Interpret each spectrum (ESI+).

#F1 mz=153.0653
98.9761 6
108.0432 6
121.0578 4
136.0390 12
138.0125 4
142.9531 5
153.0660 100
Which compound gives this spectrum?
Tentatively N1-Methyl-4-pyridone-3-carboxamide, Cn1ccc(=O)c(C(N)=O)c1 (C7H8N2O2, [M+H]+). Eluted at 33 s.

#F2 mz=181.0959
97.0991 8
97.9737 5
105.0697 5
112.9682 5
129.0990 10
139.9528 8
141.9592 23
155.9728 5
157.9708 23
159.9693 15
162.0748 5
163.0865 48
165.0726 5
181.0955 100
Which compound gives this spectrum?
Best ion formula, uncertain: C9H13N2O2+. This scan alone may not settle the call. Eluted at 35 s.

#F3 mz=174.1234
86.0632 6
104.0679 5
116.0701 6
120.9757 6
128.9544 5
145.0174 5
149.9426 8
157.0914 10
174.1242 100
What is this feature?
Best ion formula, uncertain: C7H16N3O2+. Eluted at 31 s.

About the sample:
Organism or sample type: Homo sapiens
Mass spectrometer: maXis impact HD
Study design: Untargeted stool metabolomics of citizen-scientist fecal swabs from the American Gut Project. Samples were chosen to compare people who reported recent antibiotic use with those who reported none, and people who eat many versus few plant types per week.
Extract: 90% ethanol-water
Method: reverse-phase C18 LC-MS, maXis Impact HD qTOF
Material: stool (fecal swab)
Title: American Gut Phase 1 - Metabolomics
